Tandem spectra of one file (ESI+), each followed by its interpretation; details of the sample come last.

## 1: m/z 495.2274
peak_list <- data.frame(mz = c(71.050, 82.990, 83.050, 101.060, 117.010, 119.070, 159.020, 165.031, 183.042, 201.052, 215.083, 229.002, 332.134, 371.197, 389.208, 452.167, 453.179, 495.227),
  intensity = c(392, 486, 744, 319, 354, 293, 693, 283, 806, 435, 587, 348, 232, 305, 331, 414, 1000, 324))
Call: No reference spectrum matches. No formula scored well. Low-mass fragments fit 119.070 C5H11O3+, 101.060 C5H9O2+, 83.050 C5H7O+, 71.050 C4H7O+. RT = 142 s

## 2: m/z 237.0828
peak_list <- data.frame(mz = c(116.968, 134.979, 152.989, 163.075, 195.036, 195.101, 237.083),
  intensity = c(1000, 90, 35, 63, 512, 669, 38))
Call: Reads as calcium adduct ion (CaC8H21O3S+). Estimated probability 0.73. RT = 142 s

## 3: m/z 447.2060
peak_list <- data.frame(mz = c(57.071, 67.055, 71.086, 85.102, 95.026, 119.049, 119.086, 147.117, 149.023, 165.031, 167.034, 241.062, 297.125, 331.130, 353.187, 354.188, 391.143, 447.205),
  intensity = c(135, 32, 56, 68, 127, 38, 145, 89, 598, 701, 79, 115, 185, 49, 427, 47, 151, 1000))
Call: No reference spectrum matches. No formula scored well. Low-mass fragments fit 147.117 C11H15+, 119.086 C9H11+, 85.102 C6H13+, 71.086 C5H11+. RT = 143 s

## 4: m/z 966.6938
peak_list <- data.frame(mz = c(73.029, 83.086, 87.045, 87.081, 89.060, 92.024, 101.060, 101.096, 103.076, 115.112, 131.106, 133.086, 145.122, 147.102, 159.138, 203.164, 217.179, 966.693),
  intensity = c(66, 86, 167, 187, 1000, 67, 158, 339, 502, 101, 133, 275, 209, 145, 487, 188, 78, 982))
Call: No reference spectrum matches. No formula scored well. Low-mass fragments fit 147.102 C7H15O3+, 133.086 C6H13O3+, 115.112 C7H15O+, 103.076 C5H11O2+, 101.096 C6H13O+, 101.060 C5H9O2+, 92.024 C4H2N3+, 89.060 C4H9O2+, 87.081 C5H11O+, 87.045 C4H7O2+, 83.086 C6H11+, 73.029 C3H5O2+. Possible markers: 133.086 (polyethylene glycol unit), 89.060 (polyethylene glycol unit). RT = 143 s

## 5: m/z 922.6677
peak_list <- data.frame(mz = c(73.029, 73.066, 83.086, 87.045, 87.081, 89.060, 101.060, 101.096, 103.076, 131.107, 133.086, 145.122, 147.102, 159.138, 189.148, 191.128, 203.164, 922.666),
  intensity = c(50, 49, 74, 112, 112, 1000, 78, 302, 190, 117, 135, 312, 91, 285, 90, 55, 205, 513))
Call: Ion formula probably C45H96NO17+. Estimated probability 0.58. RT = 143 s.
Assigned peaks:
- m/z 922.666 C45H96NO17+ precursor
- m/z 203.164 C11H23O3+
- m/z 191.128 C9H19O4+
- m/z 189.148 C10H21O3+
- m/z 159.138 C9H19O2+
- m/z 147.102 C7H15O3+
- m/z 145.122 C8H17O2+
- m/z 133.086 C6H13O3+
- m/z 131.107 C7H15O2+
- m/z 103.076 C5H11O2+
- m/z 101.096 C6H13O+
- m/z 101.060 C5H9O2+
- m/z 89.060 C4H9O2+
- m/z 87.081 C5H11O+
- m/z 87.045 C4H7O2+
- m/z 83.086 C6H11+
- m/z 73.066 C4H9O+
- m/z 73.029 C3H5O2+

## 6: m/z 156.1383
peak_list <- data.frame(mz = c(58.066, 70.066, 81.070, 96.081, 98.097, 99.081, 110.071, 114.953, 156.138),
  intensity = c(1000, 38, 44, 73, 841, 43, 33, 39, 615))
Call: Tentatively Triacetonamine, CC1(C)CC(=O)CC(C)(C)N1 (C9H17NO, [M+H]+). Estimated probability 0.66. RT = 144 s.
Candidates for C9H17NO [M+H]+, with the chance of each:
- Triacetonamine, CC1(C)CC(=O)CC(C)(C)N1: 0.66
- something else: 0.34
Assigned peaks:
- m/z 156.138 C9H18NO+ precursor
- m/z 99.081 C6H11O+ loss of C3H7N
- m/z 98.097 C6H12N+ loss of C3H6O
- m/z 96.081 C6H10N+ loss of C3H8O
- m/z 81.070 C6H9+ loss of C3H9NO
- m/z 58.066 C3H8N+ loss of C6H10O

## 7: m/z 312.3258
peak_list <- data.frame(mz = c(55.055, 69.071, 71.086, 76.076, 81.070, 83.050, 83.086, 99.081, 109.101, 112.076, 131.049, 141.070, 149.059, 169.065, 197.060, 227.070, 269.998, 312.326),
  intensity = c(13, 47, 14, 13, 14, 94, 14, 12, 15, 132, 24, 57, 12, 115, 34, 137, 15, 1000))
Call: Ion formula probably C20H42NO+. A better scan would help confirm this. RT = 144 s

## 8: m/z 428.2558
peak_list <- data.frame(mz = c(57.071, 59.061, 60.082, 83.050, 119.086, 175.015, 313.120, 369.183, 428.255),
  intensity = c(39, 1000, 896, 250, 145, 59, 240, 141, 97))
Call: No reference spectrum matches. No formula scored well. Mass differences fit C3H9N to 369.183. Low-mass fragments fit 119.086 C9H11+, 83.050 C5H7O+. RT = 144 s

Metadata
Species: Homo sapiens
Acquired on: Q-Exactive MS
Study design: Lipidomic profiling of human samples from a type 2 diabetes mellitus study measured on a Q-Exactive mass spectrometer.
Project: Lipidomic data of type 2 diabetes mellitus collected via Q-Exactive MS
Tags: metabolomics
